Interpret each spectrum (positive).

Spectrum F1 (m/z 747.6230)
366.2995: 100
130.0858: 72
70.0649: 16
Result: Fragments with one fitting formula: 70.0649 C4H8N+. Often a marker: 70.0649 (proline immonium); isomers are possible. Tentative formulas, best first: C45H83N2O6+ (score 0.11, explains 100%). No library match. Eluted at 982 s.

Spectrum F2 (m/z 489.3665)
489.3654: 100 [C27H50N2NaO4+ (precursor)]
138.0520: 19 [C5H9NNaO2+]
120.0806: 4 [C8H10N+]
Result: Likely formula C27H50N2O4 ([M+Na]+, ion C27H50N2NaO4+). Class: Carboxylic acids and derivatives. Another ion of the same compound would help confirm this. Confidence 0.92. Eluted at 988 s.

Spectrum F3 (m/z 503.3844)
503.3822: 6 [C30H51N2O4+ (precursor)]
372.2892: 14 [C24H38NO2+ (C6H13NO2 lost)]
344.2936: 6 [C23H38NO+ (C7H13NO3 lost)]
338.3054: 7 [C21H40NO2+ (C9H11NO2 lost)]
166.0853: 5 [C9H12NO2+]
120.0806: 100 [C8H10N+]
86.0965: 32 [C5H12N+]
Result: Best ion formula, uncertain: C30H51N2O4+. Class: Carboxylic acids and derivatives. Confidence 0.89. Eluted at 999 s.
Candidates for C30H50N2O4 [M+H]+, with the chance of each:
  CC(C)CCCCCCCCCCCC(=O)NC(CC(C)C)C(=O)NC(Cc1ccccc1)C(=O)O (in silico) 6%
  CC(C)CCCCCCCCCCCC(=O)NC(Cc1ccccc1)C(=O)NC(CC(C)C)C(=O)O (in silico) 5%
  CCC(C)CCCCCCCCCCC(=O)NC(Cc1ccccc1)C(=O)NC(CC(C)C)C(=O)O (in silico) 4%
  other 85%

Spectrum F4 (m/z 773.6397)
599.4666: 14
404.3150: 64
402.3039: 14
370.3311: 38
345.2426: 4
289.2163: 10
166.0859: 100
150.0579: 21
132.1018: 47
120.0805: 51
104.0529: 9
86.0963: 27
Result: Fragments with one fitting formula: 120.0805 C8H10N+, 86.0963 C5H12N+. Often a marker: 120.0805 (phenylalanine immonium), 86.0963 (leucine or isoleucine immonium); isomers are possible. No formula scored well. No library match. Eluted at 1009 s.

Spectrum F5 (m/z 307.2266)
307.2262: 100 [C19H31O3+ (precursor)]
251.1640: 11 [C15H23O3+ (C4H8 lost)]
165.1291: 3
131.0866: 3
121.0645: 4 [C8H9O+ (C11H22O2 lost)]
109.0646: 56 [C7H9O+ (C12H22O2 lost)]
105.0699: 3 [C8H9+]
95.0493: 6 [C6H7O+]
81.0703: 5 [C6H9+]
Result: Likely formula C19H30O3 ([M+H]+, ion C19H31O3+). Confidence 0.74. Eluted at 1012 s.
Candidates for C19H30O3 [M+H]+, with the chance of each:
  9-(3-methyl-5-pentylfuran-2-yl)non-8-enoic acid, CCCCCc1cc(C)c(C=CCCCCCCC(=O)O)o1 20%
  other 80%

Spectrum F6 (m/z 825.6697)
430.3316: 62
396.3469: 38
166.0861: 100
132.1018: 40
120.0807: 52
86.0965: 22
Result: Fragments with one fitting formula: 120.0807 C8H10N+, 86.0965 C5H12N+. Often a marker: 120.0807 (phenylalanine immonium), 86.0965 (leucine or isoleucine immonium); isomers are possible. No formula scored well. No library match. Eluted at 1021 s.

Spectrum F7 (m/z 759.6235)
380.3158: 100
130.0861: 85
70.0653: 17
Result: Possibly a dimer of the ion at 380.3158. Fragments with one fitting formula: 70.0653 C4H8N+. Often a marker: 70.0653 (proline immonium); isomers are possible. Tentative formulas, best first: C46H83N2O6+ (score 0.31, explains 100%). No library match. Eluted at 1026 s.

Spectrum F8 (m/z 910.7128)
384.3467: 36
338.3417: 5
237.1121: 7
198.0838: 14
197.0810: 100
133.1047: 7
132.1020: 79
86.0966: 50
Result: Fragments with one fitting formula: 132.1020 C6H14NO2+, 86.0966 C5H12N+. Often a marker: 86.0966 (leucine or isoleucine immonium); isomers are possible. No formula scored well. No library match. Eluted at 1049 s.

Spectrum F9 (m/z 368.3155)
368.3152: 43 [C22H42NO3+ (precursor)]
308.2942: 5 [C20H38NO+ (C2H4O2 lost)]
130.0860: 100 [C6H12NO2+]
70.0651: 57 [C4H8N+]
Result: [M+H]+ of C22H41NO3; a weak lead is methyl (2S)-1-hexadecanoylpyrrolidine-2-carboxylate, CCCCCCCCCCCCCCCC(=O)N1CCCC1C(=O)OC or something close to it. Confidence 0.51. Eluted at 1051 s.
Candidates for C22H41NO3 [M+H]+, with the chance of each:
  methyl (2S)-1-hexadecanoylpyrrolidine-2-carboxylate, CCCCCCCCCCCCCCCC(=O)N1CCCC1C(=O)OC 42%
  other 58%

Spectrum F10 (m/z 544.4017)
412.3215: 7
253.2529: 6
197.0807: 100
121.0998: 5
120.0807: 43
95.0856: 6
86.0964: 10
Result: Fragments with one fitting formula: 120.0807 C8H10N+, 95.0856 C7H11+, 86.0964 C5H12N+. Often a marker: 120.0807 (phenylalanine immonium); isomers are possible. Tentative formulas, best first: C33H54NO5+ (score 0.39, explains 93%). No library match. Eluted at 1055 s.

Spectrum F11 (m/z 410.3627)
410.3626: 16 [C25H48NO3+ (precursor)]
364.3580: 4 [C24H46NO+ (CH2O2 lost)]
132.1016: 91 [C6H14NO2+]
95.0857: 4 [C7H11+]
87.0997: 5
86.0963: 100 [C5H12N+]
Result: Tentatively the lipid FA 19:1 amide of leucine (C25H47NO3, [M+H]+). Confidence 0.51. Eluted at 1060 s.

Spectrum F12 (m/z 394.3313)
394.3311: 51 [C24H44NO3+ (precursor)]
146.1173: 5 [C7H16NO2+]
130.0858: 100 [C6H12NO2+]
70.0651: 42 [C4H8N+]
Result: Likely formula C24H43NO3 ([M+H]+, ion C24H44NO3+). Confidence 0.85. Eluted at 1077 s.
Candidates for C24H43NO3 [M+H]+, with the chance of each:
  methyl (2S)-1-octadec-9-enoylpyrrolidine-2-carboxylate, CCCCCCCCC=CCCCCCCCC(=O)N1CCCC1C(=O)OC 42%
  other 58%

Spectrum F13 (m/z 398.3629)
398.3617: 13 [C24H48NO3+ (precursor)]
132.1017: 100 [C6H14NO2+]
86.0965: 89 [C5H12N+]
Result: Likely 4-methyl-2-(octadecanoylamino)pentanoic acid, CCCCCCCCCCCCCCCCCC(=O)NC(CC(C)C)C(=O)O or a close isomer (C24H47NO3, [M+H]+). Class: Carboxylic acids and derivatives. Confidence 0.76. Eluted at 1079 s.
Candidates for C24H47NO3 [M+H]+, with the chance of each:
  4-methyl-2-(octadecanoylamino)pentanoic acid, CCCCCCCCCCCCCCCCCC(=O)NC(CC(C)C)C(=O)O 42%
  other 58%

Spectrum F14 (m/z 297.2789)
297.2787: 34 [C19H37O2+ (precursor)]
265.2523: 87 [C18H33O+ (CH4O lost)]
247.2416: 100 [C18H31+ (CH6O2 lost)]
223.2421: 5 [C16H31+ (C3H6O2 lost)]
191.1793: 10
177.1635: 13
167.1429: 13 [C11H19O+ (C8H18O lost)]
163.1477: 25 [C12H19+ (C7H18O2 lost)]
153.1270: 12 [C10H17O+ (C9H20O lost)]
149.1318: 30 [C11H17+ (C8H20O2 lost)]
139.1119: 13 [C9H15O+ (C10H22O lost)]
135.1166: 46 [C10H15+ (C9H22O2 lost)]
125.0957: 17 [C8H13O+ (C11H24O lost)]
121.1007: 43 [C9H13+ (C10H24O2 lost)]
111.1169: 22 [C8H15+ (C11H22O2 lost)]
107.0851: 34 [C8H11+ (C11H26O2 lost)]
97.1011: 47 [C7H13+]
95.0853: 48 [C7H11+]
83.0854: 44 [C6H11+]
81.0700: 37 [C6H9+]
69.0696: 26 [C5H9+]
Result: Likely formula C19H36O2 ([M+H]+, ion C19H37O2+). Class: Fatty Acyls. Confidence 0.81. Eluted at 1156 s.

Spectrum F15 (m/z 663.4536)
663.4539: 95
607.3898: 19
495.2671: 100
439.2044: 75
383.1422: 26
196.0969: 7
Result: Losses from the precursor: C4H8 to 607.3898. No formula scored well. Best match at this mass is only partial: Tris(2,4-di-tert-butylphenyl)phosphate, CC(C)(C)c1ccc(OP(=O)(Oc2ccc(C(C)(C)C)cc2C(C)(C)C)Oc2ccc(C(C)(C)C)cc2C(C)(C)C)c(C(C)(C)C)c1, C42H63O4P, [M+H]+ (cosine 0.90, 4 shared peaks). Eluted at 1398 s.

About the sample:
Sample origin: Pseudoalteromonas
MS platform: impact II
Preparation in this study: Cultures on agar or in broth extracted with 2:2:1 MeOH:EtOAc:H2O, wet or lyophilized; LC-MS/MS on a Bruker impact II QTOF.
Strain: Cnat-2-18
Medium: agar
Extract: Lyophilized
Dataset: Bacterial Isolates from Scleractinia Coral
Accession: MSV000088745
